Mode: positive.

MsmsSpectrum(spectrum_id="F1", pepmass=174.1277, z="1+", peakList=[(57.070,2,"C4H9+ (C8H7N lost)"),(71.019,1),(73.029,3),(91.054,2,"C7H7+ (C5H9N lost)"),(98.013,1),(102.092,2),(106.065,2,"C7H8N+ (C5H8 lost)"),(118.065,9,"C8H8N+ (C4H8 lost)"),(128.071,2),(132.081,26,"C9H10N+ (C3H6 lost)"),(133.084,2),(144.081,2,"C10H10N+ (C2H6 lost)"),(145.088,5,"C10H11N+•"),(158.082,2),(158.096,2,"C11H12N+ (CH4 lost)"),(159.104,9,"C11H13N+•"),(159.117,2),(174.128,100,"precursor")])
ID: Likely 2,2,4-Trimethyl-1,2-dihydroquinoline, CC1=CC(C)(C)Nc2ccccc21 (C12H15N, [M+H]+). RT = 660 s.
Candidates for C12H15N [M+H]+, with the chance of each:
2,2,4-Trimethyl-1,2-dihydroquinoline, CC1=CC(C)(C)Nc2ccccc21: 84%
none of these: 16%

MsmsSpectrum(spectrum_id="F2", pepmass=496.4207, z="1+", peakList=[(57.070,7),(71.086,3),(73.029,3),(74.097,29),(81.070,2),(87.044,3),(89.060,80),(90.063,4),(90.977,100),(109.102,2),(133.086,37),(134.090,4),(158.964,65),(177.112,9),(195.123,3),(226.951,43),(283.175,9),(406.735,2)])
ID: Best ion formula, uncertain: C26H58NO7+. Some main peaks are unassigned, so the spectrum may be mixed. RT = 660 s

MsmsSpectrum(spectrum_id="F3", pepmass=680.5248, z="1+", peakList=[(57.070,10,"C4H9+"),(74.097,100),(75.100,5),(81.070,4),(95.086,4,"C7H11+"),(109.101,3),(121.101,3),(135.117,3),(145.102,3),(191.179,11,"C14H23+"),(220.239,6),(253.194,4),(297.185,4,"C20H25O2+"),(299.201,11,"C20H27O2+"),(300.203,3),(353.247,4,"C24H33O2+"),(366.255,4),(534.370,3)])
ID: Best ion formula, uncertain: C43H70NO5+. RT = 661 s

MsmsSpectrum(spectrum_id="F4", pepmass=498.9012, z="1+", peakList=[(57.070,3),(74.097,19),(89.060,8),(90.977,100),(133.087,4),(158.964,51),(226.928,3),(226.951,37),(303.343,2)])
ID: Likely salt cluster ion: C7H3O10F6Na6+. RT = 662 s

MsmsSpectrum(spectrum_id="F5", pepmass=494.4414, z="1+", peakList=[(57.071,14,"C4H9+"),(71.086,4),(73.029,3),(74.097,100),(75.100,3),(87.044,3),(89.060,71),(133.086,34),(177.113,11),(239.149,3),(283.175,8),(303.332,4)])
ID: Best ion formula, uncertain: C27H60NO6+. RT = 662 s

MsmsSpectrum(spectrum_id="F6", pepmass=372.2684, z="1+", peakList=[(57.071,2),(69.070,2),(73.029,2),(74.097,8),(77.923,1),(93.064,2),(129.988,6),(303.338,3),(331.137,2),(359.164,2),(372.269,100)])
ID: Low-mass fragments fit 74.097 C4H12N+, 69.070 C5H9+. RT = 663 s

MsmsSpectrum(spectrum_id="F7", pepmass=570.4574, z="1+", peakList=[(57.071,4,"C4H9+"),(71.086,3),(74.097,20),(81.070,2),(87.044,6,"C4H7O2+"),(89.060,100,"C4H9O2+"),(90.063,5),(95.086,3),(133.086,51),(134.089,2),(177.112,11,"C8H17O4+"),(178.114,2),(191.179,3),(217.789,7),(217.815,5),(303.312,2),(327.199,2),(371.226,2)])
ID: C29H64NO9+; most likely C29H60O9 as [M+NH4]+. No structure assigned. RT = 664 s.
Candidates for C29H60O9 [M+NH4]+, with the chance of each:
CCCCCCCCCCCCCOCCOCCOCCOCCOCCOCCOCCOCCO: 19%
none of these: 81%

MsmsSpectrum(spectrum_id="F8", pepmass=450.4151, z="1+", peakList=[(57.071,11,"C4H9+"),(71.086,2),(74.097,100),(75.100,4),(89.060,36),(95.085,3),(133.086,18),(177.111,3),(217.865,9),(239.148,8),(303.328,2)])
ID: Best ion formula, uncertain: C25H56NO5+. RT = 664 s

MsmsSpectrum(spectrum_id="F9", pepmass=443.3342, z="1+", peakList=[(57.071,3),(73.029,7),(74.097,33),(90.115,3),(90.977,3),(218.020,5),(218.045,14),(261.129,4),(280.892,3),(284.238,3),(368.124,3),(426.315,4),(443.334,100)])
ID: Composition C23H48NaO6+; not identified further. This ion alone may not settle the call. RT = 664 s

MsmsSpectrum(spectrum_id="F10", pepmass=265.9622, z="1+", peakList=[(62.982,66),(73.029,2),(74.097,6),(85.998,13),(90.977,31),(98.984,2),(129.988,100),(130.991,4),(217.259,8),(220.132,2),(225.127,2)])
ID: Reads as inorganic or metal-containing ion. RT = 665 s

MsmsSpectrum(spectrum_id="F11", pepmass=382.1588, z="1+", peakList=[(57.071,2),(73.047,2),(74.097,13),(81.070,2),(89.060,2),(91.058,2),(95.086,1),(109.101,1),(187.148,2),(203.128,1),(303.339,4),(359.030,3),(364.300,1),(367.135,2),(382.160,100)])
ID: Tentative formulas, best first: C21H24N3O2S+ 0.15. Low-mass fragments fit 109.101 C8H13+, 89.060 C4H9O2+, 81.070 C6H9+, 74.097 C4H12N+. RT = 665 s

MsmsSpectrum(spectrum_id="F12", pepmass=512.4158, z="1+", peakList=[(57.070,6,"C4H9+"),(71.086,3),(74.097,19),(87.044,4,"C4H7O2+"),(89.060,100,"C4H9O2+"),(90.977,4),(123.980,3),(130.086,3),(133.086,48),(134.089,4),(177.113,11,"C8H17O4+"),(256.262,4),(283.262,4),(299.776,2),(303.330,6),(310.308,3),(327.199,5),(387.314,2)])
ID: [M+NH4]+ of C26H54O8; a weak lead is Dodecylheptaglycol, CCCCCCCCCCCCOCCOCCOCCOCCOCCOCCOCCO or something close to it. RT = 666 s.
Candidates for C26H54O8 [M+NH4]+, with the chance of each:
Dodecylheptaglycol, CCCCCCCCCCCCOCCOCCOCCOCCOCCOCCOCCO: 58%
none of these: 42%

MsmsSpectrum(spectrum_id="F13", pepmass=174.1277, z="1+", peakList=[(57.034,1),(73.029,5),(102.092,3),(104.071,2),(106.066,2,"C7H8N+ (C5H8 lost)"),(118.065,7,"C8H8N+ (C4H8 lost)"),(132.081,24,"C9H10N+ (C3H6 lost)"),(144.081,3,"C10H10N+ (C2H6 lost)"),(145.088,5,"C10H11N+•"),(148.097,4),(158.096,3,"C11H12N+ (CH4 lost)"),(159.104,7,"C11H13N+•"),(163.091,1),(174.128,100,"precursor")])
ID: Likely 2,2,4-Trimethyl-1,2-dihydroquinoline, CC1=CC(C)(C)Nc2ccccc21 (C12H15N, [M+H]+). Likely class: Quinolines and derivatives. RT = 666 s.
Candidates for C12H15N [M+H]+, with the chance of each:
2,2,4-Trimethyl-1,2-dihydroquinoline, CC1=CC(C)(C)Nc2ccccc21: 75%
none of these: 25%

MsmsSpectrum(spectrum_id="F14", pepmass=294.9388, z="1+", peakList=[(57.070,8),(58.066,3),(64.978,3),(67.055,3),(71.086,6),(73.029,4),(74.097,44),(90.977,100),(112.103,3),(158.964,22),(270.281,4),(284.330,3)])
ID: Reads as inorganic or metal-containing ion. RT = 668 s

MsmsSpectrum(spectrum_id="F15", pepmass=464.4310, z="1+", peakList=[(57.071,10,"C4H9+"),(74.097,100),(75.100,4),(89.060,10),(97.101,2),(109.101,3),(110.867,2),(133.085,5),(195.122,2),(334.834,2),(378.320,2)])
ID: Best ion formula, uncertain: C26H58NO5+. Likely class: Organooxygen compounds. This scan alone may not settle the call. RT = 668 s

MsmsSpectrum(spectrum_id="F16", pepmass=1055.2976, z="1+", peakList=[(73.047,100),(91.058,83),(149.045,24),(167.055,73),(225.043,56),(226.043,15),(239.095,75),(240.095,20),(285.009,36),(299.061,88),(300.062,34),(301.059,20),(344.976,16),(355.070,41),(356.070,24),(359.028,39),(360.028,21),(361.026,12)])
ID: Reads as siloxane background ion. RT = 668 s

MsmsSpectrum(spectrum_id="F17", pepmass=694.5405, z="1+", peakList=[(57.071,14,"C4H9+"),(74.097,100,"C4H12N+"),(75.100,4),(81.070,2),(95.086,3),(109.101,3),(191.179,17,"C14H23+"),(192.182,2),(503.314,2)])
ID: Best ion formula, uncertain: C44H72NO5+. RT = 669 s

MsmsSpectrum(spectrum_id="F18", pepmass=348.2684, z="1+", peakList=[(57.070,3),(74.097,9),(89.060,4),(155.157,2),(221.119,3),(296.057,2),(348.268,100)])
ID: Low-mass fragments fit 89.060 C4H9O2+, 74.097 C4H12N+. Possible markers: 89.060 (polyethylene glycol unit). RT = 670 s

MsmsSpectrum(spectrum_id="F19", pepmass=570.4576, z="1+", peakList=[(57.070,5,"C4H9+"),(71.086,2),(74.097,18),(87.044,4),(89.060,100,"C4H9O2+"),(90.063,3),(107.071,2),(130.086,4),(133.086,44),(134.089,2),(177.112,10,"C8H17O4+"),(217.794,9),(303.336,2),(371.225,4)])
ID: C29H64NO9+; most likely C29H60O9 as [M+NH4]+. No structure assigned. RT = 670 s.
Candidates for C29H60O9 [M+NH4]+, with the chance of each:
CCCCCCCCCCCCCOCCOCCOCCOCCOCCOCCOCCOCCO: 19%
none of these: 81%

MsmsSpectrum(spectrum_id="F20", pepmass=450.4151, z="1+", peakList=[(57.071,12,"C4H9+"),(71.086,3),(73.029,2),(74.097,100),(75.100,5),(89.060,36),(133.086,15),(195.124,2),(218.767,8),(218.790,3),(239.150,8)])
ID: Best ion formula, uncertain: C25H56NO5+. RT = 670 s

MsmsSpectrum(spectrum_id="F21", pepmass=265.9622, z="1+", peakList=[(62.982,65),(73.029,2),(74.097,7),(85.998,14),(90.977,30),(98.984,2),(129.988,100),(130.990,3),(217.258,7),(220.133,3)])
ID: Reads as inorganic or metal-containing ion. RT = 671 s

MsmsSpectrum(spectrum_id="F22", pepmass=526.4316, z="1+", peakList=[(57.070,4,"C4H9+"),(74.097,20),(87.044,4),(89.060,100),(90.063,4),(129.988,3),(130.086,2),(133.086,50),(134.089,3),(177.112,11),(303.320,4),(327.200,6)])
ID: Best ion formula, uncertain: C27H60NO8+. Likely class: Organooxygen compounds. RT = 671 s.
Candidates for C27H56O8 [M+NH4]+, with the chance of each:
CCCCCCCCCCCCCOCCOCCOCCOCCOCCOCCOCCO: 24%
CC(C)CCCCCCCCCCOCCOCCOCCOCCOCCOCCOCCO: 3%
CCCCCCCCCCCC(C)OCCOCCOCCOCCOCCOCCOCCO (in silico): 3%
none of these: 70%

MsmsSpectrum(spectrum_id="F23", pepmass=512.4159, z="1+", peakList=[(57.070,7,"C4H9+"),(64.978,3),(68.959,2),(71.086,3),(73.065,2),(74.097,18),(88.076,3),(89.060,100,"C4H9O2+"),(90.064,3),(90.977,3),(107.070,3),(133.086,50),(134.090,5),(177.113,10,"C8H17O4+"),(256.262,6),(266.273,2),(283.262,7),(327.200,7)])
ID: [M+NH4]+ of C26H54O8; a weak lead is Dodecylheptaglycol, CCCCCCCCCCCCOCCOCCOCCOCCOCCOCCOCCO or something close to it. RT = 671 s.
Candidates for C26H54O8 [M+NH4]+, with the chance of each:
Dodecylheptaglycol, CCCCCCCCCCCCOCCOCCOCCOCCOCCOCCOCCO: 58%
none of these: 42%

MsmsSpectrum(spectrum_id="F24", pepmass=680.5248, z="1+", peakList=[(57.071,11,"C4H9+"),(71.086,2),(74.097,100),(75.100,4),(95.086,3),(107.086,2),(109.101,3),(159.117,2),(191.179,19,"C14H23+"),(192.183,4),(211.147,2),(253.195,15,"C19H25+"),(299.202,3),(313.216,5),(314.220,2)])
ID: Best ion formula, uncertain: C43H70NO5+. RT = 672 s

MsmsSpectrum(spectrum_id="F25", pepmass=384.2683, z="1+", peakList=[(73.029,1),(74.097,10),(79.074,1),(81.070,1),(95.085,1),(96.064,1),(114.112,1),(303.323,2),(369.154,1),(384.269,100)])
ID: Low-mass fragments fit 95.085 C7H11+, 81.070 C6H9+. RT = 673 s

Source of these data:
Source given for the study: environmental samples
Acquired on: Q Exactive HF
Preparation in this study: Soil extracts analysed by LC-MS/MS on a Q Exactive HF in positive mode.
Run details: material: forest soil; setting: forest; method: positive mode LC-MS/MS, Q Exactive HF
Data set: Tuebingen Forest Soil Meta-Metabolome
Accession: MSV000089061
